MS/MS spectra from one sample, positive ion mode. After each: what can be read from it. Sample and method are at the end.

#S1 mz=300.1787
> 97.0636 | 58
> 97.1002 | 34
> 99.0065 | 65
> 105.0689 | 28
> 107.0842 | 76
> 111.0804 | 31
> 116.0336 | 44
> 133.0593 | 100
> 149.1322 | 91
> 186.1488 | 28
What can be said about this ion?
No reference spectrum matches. No formula scored well. Precursor loses C8H13NO5 to 97.1002. Fragments with one fitting formula: 149.1322 C11H17+, 97.1002 C7H13+. Elutes at 7.0 min.

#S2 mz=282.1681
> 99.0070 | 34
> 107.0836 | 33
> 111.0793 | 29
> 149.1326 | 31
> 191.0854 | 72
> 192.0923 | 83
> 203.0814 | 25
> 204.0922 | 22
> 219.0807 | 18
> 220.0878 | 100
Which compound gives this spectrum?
Best ion formula, uncertain: C13H25NNaO4+. Another ion of the same compound would help confirm this. Elutes at 7.1 min.

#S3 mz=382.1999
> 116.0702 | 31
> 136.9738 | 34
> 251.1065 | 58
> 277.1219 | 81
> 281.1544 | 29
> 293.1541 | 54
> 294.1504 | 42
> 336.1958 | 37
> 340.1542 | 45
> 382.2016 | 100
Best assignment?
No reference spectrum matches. Candidate ion formulas, none certain: C23H28NO4+ 0.83. Assuming C23H28NO4+: fragments: 340.1542 C20H22NO4+, 336.1958 C22H26NO2+, 294.1504 C19H20NO2+, 293.1541 C20H21O2+, 281.1544 C19H21O2+, 277.1219 C19H17O2+, 251.1065 C17H15O2+, 116.0702 C5H10NO2+. Precursor loses C3H6 to 340.1542, CH2O2 to 336.1958. Elutes at 7.1 min.

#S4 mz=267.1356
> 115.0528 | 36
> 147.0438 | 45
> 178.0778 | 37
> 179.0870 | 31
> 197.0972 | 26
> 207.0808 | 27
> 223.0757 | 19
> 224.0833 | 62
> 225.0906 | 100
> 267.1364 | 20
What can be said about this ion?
Likely calcium adduct ion: CaC9H25NO5+. Elutes at 7.2 min.

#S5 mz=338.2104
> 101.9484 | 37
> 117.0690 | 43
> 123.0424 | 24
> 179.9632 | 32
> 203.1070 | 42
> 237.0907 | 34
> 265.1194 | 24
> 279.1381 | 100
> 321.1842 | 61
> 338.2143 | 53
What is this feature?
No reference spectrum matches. Candidate ion formulas, none certain: C22H28NO2+ 0.81. If right, neutral C22H27NO2, [M+H]+. Assuming C22H28NO2+: fragments: 321.1842 C22H25O2+, 279.1381 C19H19O2+, 265.1194 C18H17O2+, 237.0907 C16H13O2+, 203.1070 C13H15O2+, 123.0424 C7H7O2+, 117.0690 C9H9+. Precursor loses NH3 to 321.1842, C3H9N to 279.1381. Elutes at 7.2 min.

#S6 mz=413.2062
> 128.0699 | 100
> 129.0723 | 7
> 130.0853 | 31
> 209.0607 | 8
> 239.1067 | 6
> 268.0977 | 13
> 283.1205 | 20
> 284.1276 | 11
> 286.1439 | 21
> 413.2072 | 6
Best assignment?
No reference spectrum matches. Candidate ion formulas, none certain: C23H29N2O5+ 0.66; C20H33N2O5S+ 0.32. If right, neutral C23H28N2O5, [M+H]+. Assuming C23H29N2O5+: fragments: 286.1439 C17H20NO3+, 284.1276 C17H18NO3+, 283.1205 C20H15N2+, 268.0977 C16H14NO3+, 239.1067 C16H15O2+, 209.0607 C14H9O2+, 130.0853 C6H12NO2+, 128.0699 C6H10NO2+. Elutes at 7.6 min.

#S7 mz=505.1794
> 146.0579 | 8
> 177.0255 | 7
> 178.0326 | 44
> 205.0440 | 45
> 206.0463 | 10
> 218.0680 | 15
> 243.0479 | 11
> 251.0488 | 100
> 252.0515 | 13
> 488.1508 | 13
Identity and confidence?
Ion C28H29N2O5S+, likely [M+H]+ of C28H28N2O5S; structure open. A better scan would help confirm this. Elutes at 7.6 min.
Peaks:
  m/z 488.1508 C28H26NO5S+
  m/z 243.0479 C14H11O2S+
  m/z 205.0440 C10H9N2OS+
  m/z 178.0326 C9H8NOS+
  m/z 146.0579 C9H8NO+

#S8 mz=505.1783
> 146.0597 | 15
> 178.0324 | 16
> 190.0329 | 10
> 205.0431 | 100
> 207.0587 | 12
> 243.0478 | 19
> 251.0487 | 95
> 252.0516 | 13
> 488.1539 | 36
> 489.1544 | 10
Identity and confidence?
Ion C28H29N2O5S+, likely [M+H]+ of C28H28N2O5S; structure open. Elutes at 7.7 min.
Peaks:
  m/z 488.1539 C28H26NO5S+
  m/z 243.0478 C14H11O2S+
  m/z 207.0587 C10H11N2OS+
  m/z 205.0431 C10H9N2OS+
  m/z 190.0329 C10H8NOS+
  m/z 178.0324 C9H8NOS+
  m/z 146.0597 C9H8NO+

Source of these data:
Source: Photorhabdus or Xenorhabdus
Acquired on: impact
Preparation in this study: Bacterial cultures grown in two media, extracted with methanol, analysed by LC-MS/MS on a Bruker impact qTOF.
Method: Bruker impact qTOF LC-MS/MS
Material: bacterial culture extract
Extract: methanol
Data set: PhotoXeno Thai screen
